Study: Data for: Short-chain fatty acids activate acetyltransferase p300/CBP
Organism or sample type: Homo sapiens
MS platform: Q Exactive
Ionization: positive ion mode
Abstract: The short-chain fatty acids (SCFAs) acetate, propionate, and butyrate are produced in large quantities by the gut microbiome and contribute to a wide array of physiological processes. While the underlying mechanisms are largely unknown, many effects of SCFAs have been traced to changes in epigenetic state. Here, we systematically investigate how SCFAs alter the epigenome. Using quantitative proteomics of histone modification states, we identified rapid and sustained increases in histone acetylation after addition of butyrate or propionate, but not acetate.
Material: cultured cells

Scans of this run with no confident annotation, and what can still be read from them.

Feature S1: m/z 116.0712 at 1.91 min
data = [(56.966, 8), (70.066, 100, "C4H8N+ (loss of CH2O2)"), (72.082, 40, "C4H10N+ (loss of CO2)"), (88.077, 7, "C4H10NO+ (loss of CO)"), (98.976, 17), (100.113, 8), (114.067, 17), (114.092, 12), (116.071, 23, "precursor")]
Interpretation: [M+H]+ of C5H9NO2; a weak lead is Proline, O=C(O)C1CCCN1 or something close to it. Likely class: Carboxylic acids and derivatives.
Structure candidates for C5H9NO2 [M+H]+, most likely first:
Proline, O=C(O)C1CCCN1, p=0.47
not listed, p=0.53

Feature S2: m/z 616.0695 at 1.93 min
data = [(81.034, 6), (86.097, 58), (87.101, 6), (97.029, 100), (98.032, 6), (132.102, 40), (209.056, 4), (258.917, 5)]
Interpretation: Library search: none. Formula: undetermined. Small ions: 97.029 C5H5O2+, 86.097 C5H12N+, 81.034 C5H5O+. Often a marker: 86.097 (leucine or isoleucine immonium); isomers are possible.

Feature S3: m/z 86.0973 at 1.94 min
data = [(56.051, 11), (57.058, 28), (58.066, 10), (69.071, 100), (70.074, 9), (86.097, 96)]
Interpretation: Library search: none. Formula: undetermined. Losses from the precursor: NH3 to 69.071. Small ions: 69.071 C5H9+, 58.066 C3H8N+, 56.051 C3H6N+.

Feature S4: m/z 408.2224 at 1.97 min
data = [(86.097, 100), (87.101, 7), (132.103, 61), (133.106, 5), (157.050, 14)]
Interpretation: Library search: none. Formula candidates: C18H34NO9+ (82% of fragment height). Small ions: 86.097 C5H12N+. Often a marker: 86.097 (leucine or isoleucine immonium); isomers are possible.

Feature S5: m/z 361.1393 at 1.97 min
data = [(92.041, 13), (114.038, 33), (123.045, 11, "C7H7O2+"), (132.048, 9), (136.076, 80, "C8H10NO+"), (147.045, 7, "C9H7O2+"), (147.812, 6), (165.055, 100, "C9H9O3+"), (166.832, 7), (182.082, 50, "C9H12NO3+"), (200.099, 8), (217.066, 58, "C16H9O+"), (237.091, 9, "C16H13O2+"), (254.118, 12, "C16H16NO2+"), (264.790, 7), (269.127, 10), (315.133, 13), (316.138, 10)]
Interpretation: C18H21N2O6+; most likely C18H20N2O6 as [M+H]+. No structure assigned.

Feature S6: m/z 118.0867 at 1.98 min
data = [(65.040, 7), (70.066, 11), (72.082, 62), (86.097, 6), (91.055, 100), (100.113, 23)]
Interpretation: Composition C5H12NO2+; not identified further. May be an in-source fragment.

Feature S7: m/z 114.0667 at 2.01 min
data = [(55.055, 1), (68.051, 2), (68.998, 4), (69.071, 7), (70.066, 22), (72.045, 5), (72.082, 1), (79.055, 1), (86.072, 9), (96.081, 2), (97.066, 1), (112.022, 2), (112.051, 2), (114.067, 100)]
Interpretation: Composition C4H8N3O+; not identified further.

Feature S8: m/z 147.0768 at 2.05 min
data = [(72.082, 27, "C4H10N+ (loss of CHNO3)"), (74.025, 12, "C2H4NO2+ (loss of C3H7NO)"), (84.045, 100, "C4H6NO+ (loss of CH5NO2)"), (84.082, 22), (85.066, 20), (86.061, 57, "C4H8NO+ (loss of CH3NO2)"), (87.045, 5, "C4H7O2+ (loss of CH4N2O)"), (87.064, 5), (91.055, 4), (102.056, 12, "C4H8NO2+ (loss of CH3NO)"), (102.092, 13), (112.113, 7), (119.050, 28), (129.139, 5), (130.051, 57, "C5H8NO3+ (loss of NH3)"), (130.087, 7)]
Interpretation: [M+H]+ of C5H10N2O3; a weak lead is Glutamine, NC(=O)CCC(N)C(=O)O or something close to it.
Structure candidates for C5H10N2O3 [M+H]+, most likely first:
Glutamine, NC(=O)CCC(N)C(=O)O, p=0.42
not listed, p=0.58

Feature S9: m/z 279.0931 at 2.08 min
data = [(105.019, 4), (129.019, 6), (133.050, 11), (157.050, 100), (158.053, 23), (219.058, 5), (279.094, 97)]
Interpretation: Tentative composition C18H16OP+. Some main peaks are unassigned, so the spectrum may be mixed.

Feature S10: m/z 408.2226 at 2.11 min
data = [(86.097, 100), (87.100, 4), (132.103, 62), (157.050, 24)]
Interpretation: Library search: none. Formula candidates: C18H34NO9+ (79% of fragment height). Small ions: 86.097 C5H12N+. Often a marker: 86.097 (leucine or isoleucine immonium); isomers are possible.

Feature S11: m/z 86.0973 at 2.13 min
data = [(53.003, 6), (56.051, 9, "C3H6N+ (loss of C2H6)"), (57.058, 16), (58.066, 8, "C3H8N+ (loss of C2H4)"), (68.998, 5), (69.071, 63, "C5H9+ (loss of NH3)"), (70.066, 22, "C4H8N+ (loss of CH4)"), (70.074, 8), (86.097, 100, "precursor")]
Interpretation: C5H12N+; most likely C5H11N as [M+H]+. No structure assigned.
Structure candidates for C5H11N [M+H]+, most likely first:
Piperidine, C1CCNCC1, p=0.23
Cyclopentylamine, NC1CCCC1, p=0.06
3-methylbut-1-en-1-amine, CC(C)C=CN, p=0.03
N-methylbutan-1-imine, CCCC=NC, p=0.03
not listed, p=0.65

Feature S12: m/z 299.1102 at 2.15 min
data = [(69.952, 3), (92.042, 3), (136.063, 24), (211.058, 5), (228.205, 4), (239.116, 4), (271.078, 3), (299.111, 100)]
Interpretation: Composition C12H20NaO7+; not identified further. This scan alone may not settle the call.

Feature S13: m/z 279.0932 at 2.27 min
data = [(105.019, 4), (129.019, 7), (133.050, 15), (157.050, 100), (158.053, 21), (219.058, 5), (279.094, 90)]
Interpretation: Tentative composition C18H16OP+. Some main peaks are unassigned, so the spectrum may be mixed.

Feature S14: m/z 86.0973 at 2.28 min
data = [(56.051, 4, "C3H6N+ (loss of C2H6)"), (57.058, 8), (58.066, 5, "C3H8N+ (loss of C2H4)"), (68.998, 14), (69.071, 47, "C5H9+ (loss of NH3)"), (70.066, 100, "C4H8N+ (loss of CH4)"), (72.082, 7, "C4H10N+ (loss of CH2)"), (86.097, 62, "precursor")]
Interpretation: C5H12N+; most likely C5H11N as [M+H]+. No structure assigned.
Structure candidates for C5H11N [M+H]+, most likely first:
Piperidine, C1CCNCC1, p=0.28
Cyclopentylamine, NC1CCCC1, p=0.11
3-methylbut-1-en-1-amine, CC(C)C=CN, p=0.09
1-methylpyrrolidine, CN1CCCC1, p=0.06
2-methylbutan-1-imine, CCC(C)C=N, p=0.05
not listed, p=0.41

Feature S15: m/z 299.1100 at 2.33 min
data = [(75.974, 2), (136.063, 9), (151.971, 2), (211.059, 13, "C8H12NaO5+ (loss of C4H8O2)"), (225.073, 3, "C9H14NaO5+ (loss of C3H6O2)"), (247.779, 2), (271.079, 4, "C10H16NaO7+ (loss of C2H4)"), (299.111, 100, "precursor")]
Interpretation: Likely Triethyl citrate, CCOC(=O)CC(O)(CC(=O)OCC)C(=O)OCC (C12H20O7, [M+Na]+).
Structure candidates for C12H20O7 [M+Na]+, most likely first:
Triethyl citrate, CCOC(=O)CC(O)(CC(=O)OCC)C(=O)OCC, p=0.86
not listed, p=0.14
